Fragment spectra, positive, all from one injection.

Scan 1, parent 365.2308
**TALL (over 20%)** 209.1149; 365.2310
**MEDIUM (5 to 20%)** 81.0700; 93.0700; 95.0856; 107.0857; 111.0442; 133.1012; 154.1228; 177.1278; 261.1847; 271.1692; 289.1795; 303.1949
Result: Ion formula probably C19H34NaO5+. Another ion of the same compound would help confirm this. Estimated probability 0.82. RT 309 s.
Fragment ions: 365.2310: C19H34NaO5+ precursor; 261.1847: C17H25O2+; 209.1149: C10H18NaO3+; 177.1278: C12H17O+; 133.1012: C10H13+; 111.0442: C6H7O2+; 107.0857: C8H11+; 95.0856: C7H11+; 93.0700: C7H9+; 81.0700: C6H9+

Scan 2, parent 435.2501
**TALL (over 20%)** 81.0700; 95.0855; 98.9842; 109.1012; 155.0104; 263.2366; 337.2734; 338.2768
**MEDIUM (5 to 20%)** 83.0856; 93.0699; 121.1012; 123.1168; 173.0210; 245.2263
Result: Tentatively the lipid LPA 18:2 (C21H39O7P, [M+H]+). Estimated probability 0.57. RT 310 s.
Fragment ions: 337.2734: C21H37O3+; 263.2366: C18H31O+; 245.2263: C18H29+; 173.0210: C3H10O6P+; 155.0104: C3H8O5P+; 123.1168: C9H15+; 121.1012: C9H13+; 109.1012: C8H13+; 98.9842: H4O4P+; 95.0855: C7H11+; 93.0699: C7H9+; 83.0856: C6H11+; 81.0700: C6H9+

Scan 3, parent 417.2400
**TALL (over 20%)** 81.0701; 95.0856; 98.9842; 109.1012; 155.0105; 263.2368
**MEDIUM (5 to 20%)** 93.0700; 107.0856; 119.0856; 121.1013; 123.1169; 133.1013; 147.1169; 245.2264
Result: Ion formula probably C21H38O6P+. Estimated probability 0.64. RT 311 s.
Fragment ions: 263.2368: C18H31O+; 245.2264: C18H29+; 155.0105: C3H8O5P+; 147.1169: C11H15+; 133.1013: C10H13+; 123.1169: C9H15+; 121.1013: C9H13+; 119.0856: C9H11+; 109.1012: C8H13+; 107.0856: C8H11+; 98.9842: H4O4P+; 95.0856: C7H11+; 93.0700: C7H9+; 81.0701: C6H9+
Ranked candidates for C21H37O6P [M+H]+: CPA(18:2(9Z,12Z)/0:0), CCCCCC=CCC=CCCCCCCCC(=O)OCC1COP(=O)(O)O1: 43%; none of these: 57%

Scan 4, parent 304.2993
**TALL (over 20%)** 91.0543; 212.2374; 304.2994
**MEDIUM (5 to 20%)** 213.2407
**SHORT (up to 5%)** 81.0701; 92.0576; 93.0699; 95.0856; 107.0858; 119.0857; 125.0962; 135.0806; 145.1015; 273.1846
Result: [M]+ of C21H38N; probably Benzododecinium, CCCCCCCCCCCC[N+](C)(C)Cc1ccccc1 or a near isomer. Class: Benzene and substituted derivatives. Estimated probability 0.77. RT 311 s.
Fragment ions: 304.2994: C21H38N+ precursor; 212.2374: C14H30N+; 119.0857: C9H11+; 91.0543: C7H7+; 81.0701: C6H9+
Ranked candidates for C21H38N [M]+: Benzododecinium, CCCCCCCCCCCC[N+](C)(C)Cc1ccccc1: 77%; none of these: 23%

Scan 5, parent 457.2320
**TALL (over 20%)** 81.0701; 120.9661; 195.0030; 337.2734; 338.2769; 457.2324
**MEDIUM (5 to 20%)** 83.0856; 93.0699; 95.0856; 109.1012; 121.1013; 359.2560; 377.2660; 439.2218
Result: Likely the lipid LPA 18:2 (C21H39O7P, [M+Na]+). Estimated probability 0.88. RT 311 s.
Fragment ions: 457.2324: C21H39NaO7P+ precursor; 439.2218: C21H37NaO6P+; 377.2660: C21H38NaO4+; 359.2560: C21H36NaO3+; 337.2734: C19H38NaO3+; 195.0030: C3H9NaO6P+; 121.1013: C9H13+; 109.1012: C8H13+; 95.0856: C7H11+; 93.0699: C7H9+; 83.0856: C6H11+; 81.0701: C6H9+

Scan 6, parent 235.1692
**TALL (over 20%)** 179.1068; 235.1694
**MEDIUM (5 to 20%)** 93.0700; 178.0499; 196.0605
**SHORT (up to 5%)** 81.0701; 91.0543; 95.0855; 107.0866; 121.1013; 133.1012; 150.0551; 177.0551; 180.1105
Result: Ion C15H23O2+, likely [M+H]+ of C15H22O2; structure open. Estimated probability 0.72. RT 313 s.
Fragment ions: 235.1694: C15H23O2+ precursor; 179.1068: C11H15O2+; 133.1012: C10H13+; 121.1013: C9H13+; 95.0855: C7H11+; 93.0700: C7H9+; 91.0543: C7H7+; 81.0701: C6H9+
Ranked candidates for C15H22O2 [M+H]+: 3,5-Di-tert-butylsalicylaldehyde, CC(C)(C)c1cc(C=O)c(O)c(C(C)(C)C)c1: 7%; 3,5-Ditert-butyl-4-hydroxybenzaldehyde, CC(C)(C)c1cc(C=O)cc(C(C)(C)C)c1O: 5%; none of these: 88%

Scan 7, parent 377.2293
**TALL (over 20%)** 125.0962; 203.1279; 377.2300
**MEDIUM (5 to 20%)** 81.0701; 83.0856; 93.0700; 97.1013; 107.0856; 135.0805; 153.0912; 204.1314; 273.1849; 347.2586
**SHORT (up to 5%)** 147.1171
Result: Ion C20H34NaO5+, likely [M+Na]+ of C20H34O5; structure open. Estimated probability 0.86. RT 313 s.
Fragment ions: 377.2300: C20H34NaO5+ precursor; 273.1849: C18H25O2+; 203.1279: C10H19O4+; 153.0912: C9H13O2+; 147.1171: C11H15+; 135.0805: C9H11O+; 125.0962: C8H13O+; 107.0856: C8H11+; 97.1013: C7H13+; 93.0700: C7H9+; 83.0856: C6H11+; 81.0701: C6H9+
Ranked candidates for C20H34O5 [M+Na]+: Prostaglandin H1, CCCCCC(O)C=CC1C2CC(OO2)C1CCCCCCC(=O)O: 11%; none of these: 89%

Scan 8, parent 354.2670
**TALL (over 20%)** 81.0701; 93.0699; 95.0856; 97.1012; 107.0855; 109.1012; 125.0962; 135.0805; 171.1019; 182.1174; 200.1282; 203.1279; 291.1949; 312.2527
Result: Ion formula probably C20H36NO4+. Estimated probability 0.80. RT 314 s.
Fragment ions: 312.2527: C18H34NO3+; 291.1949: C18H27O3+; 203.1279: C10H19O4+; 200.1282: C10H18NO3+; 182.1174: C10H16NO2+; 171.1019: C9H15O3+; 135.0805: C9H11O+; 125.0962: C8H13O+; 109.1012: C8H13+; 107.0855: C8H11+; 97.1012: C7H13+; 95.0856: C7H11+; 93.0699: C7H9+; 81.0701: C6H9+

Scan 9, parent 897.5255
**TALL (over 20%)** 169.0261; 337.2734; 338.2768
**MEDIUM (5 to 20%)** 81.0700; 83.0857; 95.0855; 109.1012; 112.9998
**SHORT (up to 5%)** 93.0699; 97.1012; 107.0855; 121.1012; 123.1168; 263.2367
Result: Ion C44H83O14P2+, likely [2M+H]+ of C22H41O7P; structure open. Another ion of the same compound would help confirm this. Estimated probability 0.85. RT 314 s.
Fragment ions: 337.2734: C21H37O3+; 263.2367: C18H31O+; 169.0261: C4H10O5P+; 123.1168: C9H15+; 121.1012: C9H13+; 112.9998: CH6O4P+; 109.1012: C8H13+; 97.1012: C7H13+; 95.0855: C7H11+; 93.0699: C7H9+; 83.0857: C6H11+; 81.0700: C6H9+

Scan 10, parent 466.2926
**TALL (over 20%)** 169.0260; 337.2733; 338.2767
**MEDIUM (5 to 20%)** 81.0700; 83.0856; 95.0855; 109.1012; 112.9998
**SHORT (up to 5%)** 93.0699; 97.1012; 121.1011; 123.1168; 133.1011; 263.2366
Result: [M+NH4]+ of C22H41O7P; a weak lead is CCCCCC=CCC=CCCCCCCCC(=O)OCC(O)COP(=O)(O)OC or something close to it. Class: Glycerophospholipids. Estimated probability 0.52. RT 315 s.
Fragment ions: 337.2733: C21H37O3+; 263.2366: C18H31O+; 169.0260: C4H10O5P+; 123.1168: C9H15+; 121.1011: C9H13+; 112.9998: CH6O4P+; 109.1012: C8H13+; 97.1012: C7H13+; 95.0855: C7H11+; 93.0699: C7H9+; 83.0856: C6H11+; 81.0700: C6H9+
Ranked candidates for C22H41O7P [M+NH4]+: CCCCCC=CCC=CCCCCCCCC(=O)OCC(O)COP(=O)(O)OC: 52%; CCCCCC=CCC=CCCCCCCCC(=O)OC(CO)COP(=O)(O)OC (in silico): 4%; none of these: 44%

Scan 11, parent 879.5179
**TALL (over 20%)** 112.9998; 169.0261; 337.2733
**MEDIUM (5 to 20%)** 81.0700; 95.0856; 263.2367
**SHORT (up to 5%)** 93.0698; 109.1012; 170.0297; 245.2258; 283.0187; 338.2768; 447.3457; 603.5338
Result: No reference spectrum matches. No formula scored well. By mass alone: 95.0856 C7H11+, 81.0700 C6H9+. RT 315 s.

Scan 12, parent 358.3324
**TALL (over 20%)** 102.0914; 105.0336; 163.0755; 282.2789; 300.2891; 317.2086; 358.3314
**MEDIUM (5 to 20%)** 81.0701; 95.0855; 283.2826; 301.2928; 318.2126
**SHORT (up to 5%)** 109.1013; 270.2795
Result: Ion C21H44NO3+, likely [M+H]+ of C21H43NO3; structure open. RT 317 s.

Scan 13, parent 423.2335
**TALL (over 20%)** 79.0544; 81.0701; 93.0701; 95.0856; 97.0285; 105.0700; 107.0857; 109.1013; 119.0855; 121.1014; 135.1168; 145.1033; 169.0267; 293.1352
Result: Ion formula probably C21H36NaO7+. This scan alone may not settle the call. Estimated probability 0.73. RT 317 s.
Fragment ions: 293.1352: C14H22NaO5+; 135.1168: C10H15+; 121.1014: C9H13+; 119.0855: C9H11+; 109.1013: C8H13+; 107.0857: C8H11+; 105.0700: C8H9+; 97.0285: C5H5O2+; 95.0856: C7H11+; 93.0701: C7H9+; 81.0701: C6H9+; 79.0544: C6H7+

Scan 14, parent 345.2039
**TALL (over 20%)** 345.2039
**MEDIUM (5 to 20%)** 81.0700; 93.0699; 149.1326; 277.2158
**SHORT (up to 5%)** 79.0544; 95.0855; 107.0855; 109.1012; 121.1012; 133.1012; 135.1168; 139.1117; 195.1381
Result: Ion formula probably C19H30NaO4+. Estimated probability 0.63. RT 318 s.
Fragment ions: 345.2039: C19H30NaO4+ precursor; 277.2158: C18H29O2+; 195.1381: C12H19O2+; 149.1326: C11H17+; 139.1117: C9H15O+; 135.1168: C10H15+; 133.1012: C10H13+; 121.1012: C9H13+; 109.1012: C8H13+; 107.0855: C8H11+; 95.0855: C7H11+; 93.0699: C7H9+; 81.0700: C6H9+; 79.0544: C6H7+

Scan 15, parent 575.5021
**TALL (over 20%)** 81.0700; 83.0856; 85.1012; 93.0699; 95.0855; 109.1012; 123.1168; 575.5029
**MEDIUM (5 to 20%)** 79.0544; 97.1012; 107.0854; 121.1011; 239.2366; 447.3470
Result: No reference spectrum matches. Tentative formulas, best first: C37H67O4+ (97% of fragment height). Under C37H67O4+: assigned ions: 447.3470 C28H47O4+, 239.2366 C16H31O+, 123.1168 C9H15+, 121.1011 C9H13+, 109.1012 C8H13+, 107.0854 C8H11+, 97.1012 C7H13+, 95.0855 C7H11+, 93.0699 C7H9+, 85.1012 C6H13+, 83.0856 C6H11+, 81.0700 C6H9+, 79.0544 C6H7+. RT 319 s.

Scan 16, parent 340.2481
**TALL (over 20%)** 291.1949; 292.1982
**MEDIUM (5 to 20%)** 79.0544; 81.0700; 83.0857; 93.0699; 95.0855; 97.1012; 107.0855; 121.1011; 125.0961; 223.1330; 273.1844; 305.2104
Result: Tentatively the lipid FA 18:4;O2 methyl ester (C19H30O4, [M+NH4]+). Estimated probability 0.56. RT 320 s.
Fragment ions: 305.2104: C19H29O3+; 291.1949: C18H27O3+; 273.1844: C18H25O2+; 223.1330: C13H19O3+; 125.0961: C8H13O+; 121.1011: C9H13+; 107.0855: C8H11+; 97.1012: C7H13+; 95.0855: C7H11+; 93.0699: C7H9+; 83.0857: C6H11+; 81.0700: C6H9+; 79.0544: C6H7+

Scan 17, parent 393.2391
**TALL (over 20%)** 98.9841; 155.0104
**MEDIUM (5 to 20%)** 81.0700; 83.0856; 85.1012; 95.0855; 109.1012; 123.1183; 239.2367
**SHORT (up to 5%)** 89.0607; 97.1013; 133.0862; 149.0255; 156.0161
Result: Ion formula probably C19H38O6P+. Class: Glycerophospholipids. Estimated probability 0.86. RT 320 s.
Fragment ions: 239.2367: C16H31O+; 155.0104: C3H8O5P+; 109.1012: C8H13+; 98.9841: H4O4P+; 97.1013: C7H13+; 95.0855: C7H11+; 85.1012: C6H13+; 83.0856: C6H11+; 81.0700: C6H9+
Ranked candidates for C19H37O6P [M+H]+: CPA(16:0/0:0), CCCCCCCCCCCCCCCC(=O)OCC1COP(=O)(O)O1: 44%; none of these: 56%

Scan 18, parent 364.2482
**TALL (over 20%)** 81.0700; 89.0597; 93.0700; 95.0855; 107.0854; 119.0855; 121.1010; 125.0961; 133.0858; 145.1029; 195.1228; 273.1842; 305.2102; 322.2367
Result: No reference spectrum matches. No formula scored well. Precursor loses C2H2O to 322.2367, C3H9NO2 to 273.1842. By mass alone: 121.1010 C9H13+, 119.0855 C9H11+, 107.0854 C8H11+, 95.0855 C7H11+, 93.0700 C7H9+, 89.0597 C4H9O2+, 81.0700 C6H9+. Often a marker: 89.0597 (polyethylene glycol unit); isomers are possible. RT 320 s.

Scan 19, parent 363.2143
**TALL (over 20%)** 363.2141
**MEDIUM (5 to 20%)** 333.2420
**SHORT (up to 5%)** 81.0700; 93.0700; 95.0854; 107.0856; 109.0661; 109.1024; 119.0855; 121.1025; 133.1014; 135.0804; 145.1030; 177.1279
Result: Ion C19H32NaO5+, likely [M+Na]+ of C19H32O5; structure open. RT 323 s.

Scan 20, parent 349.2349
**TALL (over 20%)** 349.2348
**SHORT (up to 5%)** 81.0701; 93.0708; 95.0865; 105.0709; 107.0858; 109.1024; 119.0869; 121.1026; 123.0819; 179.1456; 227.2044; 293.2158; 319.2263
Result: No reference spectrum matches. No formula scored well. By mass alone: 107.0858 C8H11+, 105.0709 C8H9+, 95.0865 C7H11+, 93.0708 C7H9+, 81.0701 C6H9+. RT 324 s.

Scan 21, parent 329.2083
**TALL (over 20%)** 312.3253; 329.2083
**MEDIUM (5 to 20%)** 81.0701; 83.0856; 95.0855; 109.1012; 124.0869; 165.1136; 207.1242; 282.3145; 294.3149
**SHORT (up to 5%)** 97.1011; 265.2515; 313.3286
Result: Ion formula C19H30NaO3+; adduct and structure open. Another ion of the same compound would help confirm this. RT 324 s.

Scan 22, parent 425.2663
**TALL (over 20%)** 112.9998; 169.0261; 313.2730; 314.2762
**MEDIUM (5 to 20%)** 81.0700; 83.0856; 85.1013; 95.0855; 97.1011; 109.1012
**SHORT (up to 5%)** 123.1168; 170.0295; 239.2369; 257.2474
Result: [M+H]+ of C20H41O7P; a weak lead is CCCCCCCCCCCCCCCC(=O)OCC(O)COP(=O)(O)OC or something close to it. Class: Glycerophospholipids. Estimated probability 0.62. RT 324 s.
Fragment ions: 313.2730: C19H37O3+; 257.2474: C16H33O2+; 169.0261: C4H10O5P+; 123.1168: C9H15+; 112.9998: CH6O4P+; 109.1012: C8H13+; 97.1011: C7H13+; 95.0855: C7H11+; 85.1013: C6H13+; 83.0856: C6H11+; 81.0700: C6H9+
Ranked candidates for C20H41O7P [M+H]+: CCCCCCCCCCCCCCCC(=O)OCC(O)COP(=O)(O)OC: 62%; CCCCCCCCCCCCCCCC(=O)OC(CO)COP(=O)(O)OC (in silico): 5%; none of these: 33%

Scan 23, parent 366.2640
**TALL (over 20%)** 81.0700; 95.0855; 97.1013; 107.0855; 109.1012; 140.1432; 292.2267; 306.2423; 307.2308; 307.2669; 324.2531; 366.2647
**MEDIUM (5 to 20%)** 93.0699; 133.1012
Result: Ion C21H36NO4+, likely [M+H]+ of C21H35NO4; structure open. Estimated probability 0.82. RT 325 s.
Fragment ions: 366.2647: C21H36NO4+ precursor; 324.2531: C19H34NO3+; 306.2423: C19H32NO2+; 292.2267: C18H30NO2+; 140.1432: C9H18N+; 133.1012: C10H13+; 109.1012: C8H13+; 107.0855: C8H11+; 97.1013: C7H13+; 95.0855: C7H11+; 93.0699: C7H9+; 81.0700: C6H9+

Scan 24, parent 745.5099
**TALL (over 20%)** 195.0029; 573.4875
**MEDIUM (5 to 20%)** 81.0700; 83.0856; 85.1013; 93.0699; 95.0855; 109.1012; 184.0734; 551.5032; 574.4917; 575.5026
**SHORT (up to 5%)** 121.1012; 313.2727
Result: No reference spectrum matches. No formula scored well. By mass alone: 109.1012 C8H13+, 95.0855 C7H11+, 93.0699 C7H9+, 85.1013 C6H13+, 83.0856 C6H11+, 81.0700 C6H9+. RT 326 s.

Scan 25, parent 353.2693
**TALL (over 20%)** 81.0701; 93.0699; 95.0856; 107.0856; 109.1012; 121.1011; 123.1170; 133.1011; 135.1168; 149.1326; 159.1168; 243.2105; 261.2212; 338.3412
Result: Tentatively the lipid MG 18:3 (C21H36O4, [M+H]+). Estimated probability 0.55. RT 326 s.
Fragment ions: 261.2212: C18H29O+; 243.2105: C18H27+; 159.1168: C12H15+; 149.1326: C11H17+; 135.1168: C10H15+; 133.1011: C10H13+; 123.1170: C9H15+; 121.1011: C9H13+; 109.1012: C8H13+; 107.0856: C8H11+; 95.0856: C7H11+; 93.0699: C7H9+; 81.0701: C6H9+

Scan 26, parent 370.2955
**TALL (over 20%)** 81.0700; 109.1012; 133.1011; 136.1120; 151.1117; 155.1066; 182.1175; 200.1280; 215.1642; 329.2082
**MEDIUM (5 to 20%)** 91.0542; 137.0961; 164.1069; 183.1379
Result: Ion formula probably C21H40NO4+. This scan alone may not settle the call. Estimated probability 0.88. RT 328 s.
Fragment ions: 215.1642: C12H23O3+; 200.1280: C10H18NO3+; 183.1379: C11H19O2+; 182.1175: C10H16NO2+; 164.1069: C10H14NO+; 155.1066: C9H15O2+; 151.1117: C10H15O+; 137.0961: C9H13O+; 136.1120: C9H14N+; 133.1011: C10H13+; 109.1012: C8H13+; 91.0542: C7H7+; 81.0700: C6H9+

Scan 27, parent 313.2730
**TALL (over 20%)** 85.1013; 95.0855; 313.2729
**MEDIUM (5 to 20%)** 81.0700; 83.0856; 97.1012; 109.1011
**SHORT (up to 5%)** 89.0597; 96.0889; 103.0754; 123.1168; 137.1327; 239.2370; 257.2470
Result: Likely the lipid MG 16:0 (C19H38O4, [M+H-H2O]+). Estimated probability 0.71. RT 328 s.
Fragment ions: 313.2729: C19H37O3+ precursor; 257.2470: C16H33O2+; 239.2370: C16H31O+; 137.1327: C10H17+; 123.1168: C9H15+; 109.1011: C8H13+; 103.0754: C5H11O2+; 97.1012: C7H13+; 95.0855: C7H11+; 85.1013: C6H13+; 83.0856: C6H11+; 81.0700: C6H9+

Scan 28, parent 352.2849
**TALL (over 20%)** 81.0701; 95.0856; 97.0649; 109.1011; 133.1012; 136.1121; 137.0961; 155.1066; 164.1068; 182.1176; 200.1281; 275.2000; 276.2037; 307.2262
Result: Ion formula probably C21H38NO3+. Estimated probability 0.81. RT 329 s.
Fragment ions: 307.2262: C19H31O3+; 275.2000: C18H27O2+; 200.1281: C10H18NO3+; 182.1176: C10H16NO2+; 164.1068: C10H14NO+; 155.1066: C9H15O2+; 137.0961: C9H13O+; 136.1121: C9H14N+; 133.1012: C10H13+; 109.1011: C8H13+; 97.0649: C6H9O+; 95.0856: C7H11+; 81.0701: C6H9+

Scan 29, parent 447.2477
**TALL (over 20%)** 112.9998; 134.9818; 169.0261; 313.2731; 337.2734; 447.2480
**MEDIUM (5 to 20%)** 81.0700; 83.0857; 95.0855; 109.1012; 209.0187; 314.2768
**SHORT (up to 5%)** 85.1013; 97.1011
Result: [M+Na]+ of C20H41O7P; a weak lead is CCCCCCCCCCCCCCCC(=O)OCC(O)COP(=O)(O)OC or something close to it. Class: Glycerophospholipids. Estimated probability 0.52. RT 329 s.
Fragment ions: 447.2480: C20H41NaO7P+ precursor; 337.2734: C19H38NaO3+; 313.2731: C19H37O3+; 209.0187: C4H11NaO6P+; 134.9818: CH5NaO4P+; 109.1012: C8H13+; 97.1011: C7H13+; 95.0855: C7H11+; 85.1013: C6H13+; 83.0857: C6H11+; 81.0700: C6H9+
Ranked candidates for C20H41O7P [M+Na]+: CCCCCCCCCCCCCCCC(=O)OCC(O)COP(=O)(O)OC: 41%; CCCCCCCCCCCCCCCC(=O)OC(CO)COP(=O)(O)OC (in silico): 3%; none of these: 56%

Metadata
Sample origin: Zea mays
Mass spectrometer: Q-Exactive
Preparation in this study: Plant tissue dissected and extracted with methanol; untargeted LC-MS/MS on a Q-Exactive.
Extract: methanol
Material: corn plant tissue
Treatment: untreated control
Study: Corn-Bacillus Interaction V
